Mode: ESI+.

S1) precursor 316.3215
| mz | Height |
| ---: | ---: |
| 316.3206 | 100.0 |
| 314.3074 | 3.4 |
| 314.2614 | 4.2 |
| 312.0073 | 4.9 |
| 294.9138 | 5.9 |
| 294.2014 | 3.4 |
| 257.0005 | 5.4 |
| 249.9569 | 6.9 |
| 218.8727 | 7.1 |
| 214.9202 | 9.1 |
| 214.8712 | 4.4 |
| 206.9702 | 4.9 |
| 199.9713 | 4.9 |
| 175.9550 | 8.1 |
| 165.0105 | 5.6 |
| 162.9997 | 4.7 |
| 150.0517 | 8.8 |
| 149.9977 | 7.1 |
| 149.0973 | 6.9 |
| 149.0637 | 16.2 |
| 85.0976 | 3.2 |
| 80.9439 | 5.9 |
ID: Ion formula probably C19H42NO2+. This scan alone may not settle the call. Observed at 6.3 min.

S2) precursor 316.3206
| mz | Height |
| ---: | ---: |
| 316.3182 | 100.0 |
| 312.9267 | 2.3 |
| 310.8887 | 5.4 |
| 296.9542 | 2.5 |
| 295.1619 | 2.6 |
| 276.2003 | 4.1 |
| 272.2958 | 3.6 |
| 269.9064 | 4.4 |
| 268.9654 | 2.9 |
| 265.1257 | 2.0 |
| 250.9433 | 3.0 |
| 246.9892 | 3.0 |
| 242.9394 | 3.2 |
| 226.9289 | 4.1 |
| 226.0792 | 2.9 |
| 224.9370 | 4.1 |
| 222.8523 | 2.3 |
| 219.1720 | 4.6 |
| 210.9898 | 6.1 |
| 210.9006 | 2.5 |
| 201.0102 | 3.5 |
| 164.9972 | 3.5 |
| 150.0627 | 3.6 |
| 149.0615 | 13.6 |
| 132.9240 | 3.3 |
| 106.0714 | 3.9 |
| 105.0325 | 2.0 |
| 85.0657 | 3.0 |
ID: Ion formula probably C19H42NO2+. This scan alone may not settle the call. Observed at 6.3 min.

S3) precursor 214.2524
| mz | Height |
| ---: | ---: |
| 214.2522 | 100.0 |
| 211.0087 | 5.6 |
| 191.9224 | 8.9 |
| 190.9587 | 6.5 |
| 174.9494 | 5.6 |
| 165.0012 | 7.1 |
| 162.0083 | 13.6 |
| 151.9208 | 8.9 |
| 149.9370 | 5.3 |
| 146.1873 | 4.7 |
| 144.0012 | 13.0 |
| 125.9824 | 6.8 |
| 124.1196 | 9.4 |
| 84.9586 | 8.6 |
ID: Ion formula probably C14H32N+. Observed at 6.4 min.

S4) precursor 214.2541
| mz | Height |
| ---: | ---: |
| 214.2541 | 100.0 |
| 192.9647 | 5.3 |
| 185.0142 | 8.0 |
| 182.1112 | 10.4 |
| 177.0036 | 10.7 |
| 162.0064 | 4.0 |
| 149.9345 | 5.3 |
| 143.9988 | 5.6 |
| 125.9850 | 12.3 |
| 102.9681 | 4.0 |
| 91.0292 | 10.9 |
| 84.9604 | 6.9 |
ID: Ion formula probably C14H32N+. This scan alone may not settle the call. Observed at 6.4 min.

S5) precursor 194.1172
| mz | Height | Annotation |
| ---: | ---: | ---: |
| 194.1175 | 100.0 | C11H16NO2+ (precursor) |
| 192.0093 | 9.8 |  |
| 178.0580 | 8.3 |  |
| 167.0699 | 11.8 |  |
| 151.0963 | 9.3 |  |
| 135.0437 | 43.6 | C8H7O2+ (loss of C3H9N) |
| 111.0804 | 11.8 | C7H11O+ (loss of C4H5NO) |
| 84.9594 | 12.3 |  |
ID: Ion formula probably C11H16NO2+. Confidence 0.83. Observed at 6.4 min.

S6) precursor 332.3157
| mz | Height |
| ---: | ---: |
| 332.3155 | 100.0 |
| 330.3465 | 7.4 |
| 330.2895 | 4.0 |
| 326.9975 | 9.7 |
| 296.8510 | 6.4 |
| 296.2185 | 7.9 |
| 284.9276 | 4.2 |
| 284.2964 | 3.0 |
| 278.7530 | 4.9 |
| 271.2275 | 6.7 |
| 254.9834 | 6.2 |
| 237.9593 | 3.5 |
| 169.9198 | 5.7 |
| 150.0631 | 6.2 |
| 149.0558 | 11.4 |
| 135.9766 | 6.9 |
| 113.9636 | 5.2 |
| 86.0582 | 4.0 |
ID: Ion formula probably C19H42NO3+. This scan alone may not settle the call. Observed at 6.5 min.

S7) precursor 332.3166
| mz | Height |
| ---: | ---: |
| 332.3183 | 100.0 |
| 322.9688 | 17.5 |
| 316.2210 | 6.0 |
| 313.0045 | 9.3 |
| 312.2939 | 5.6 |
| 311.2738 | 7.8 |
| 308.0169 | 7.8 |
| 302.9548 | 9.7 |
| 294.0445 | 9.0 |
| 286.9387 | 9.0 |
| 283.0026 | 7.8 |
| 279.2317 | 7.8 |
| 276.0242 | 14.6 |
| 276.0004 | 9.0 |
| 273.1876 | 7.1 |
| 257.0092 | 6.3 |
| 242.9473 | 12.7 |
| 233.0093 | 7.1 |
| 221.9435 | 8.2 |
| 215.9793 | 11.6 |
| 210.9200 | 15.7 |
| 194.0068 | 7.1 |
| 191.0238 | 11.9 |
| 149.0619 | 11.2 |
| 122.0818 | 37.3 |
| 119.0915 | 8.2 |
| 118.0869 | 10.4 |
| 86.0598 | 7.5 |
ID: Ion formula probably C19H42NO3+. This scan alone may not settle the call. Observed at 6.5 min.

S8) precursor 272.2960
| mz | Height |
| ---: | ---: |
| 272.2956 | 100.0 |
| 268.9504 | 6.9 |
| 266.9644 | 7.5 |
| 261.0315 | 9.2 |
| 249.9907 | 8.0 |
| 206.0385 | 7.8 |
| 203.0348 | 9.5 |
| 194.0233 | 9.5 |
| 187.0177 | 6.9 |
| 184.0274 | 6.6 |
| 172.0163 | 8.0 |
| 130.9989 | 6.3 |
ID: Ion formula probably C17H38NO+. This scan alone may not settle the call. Observed at 6.6 min.

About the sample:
Acquired on: maXis
Run type: blank
Study: CalTech murine model autism study
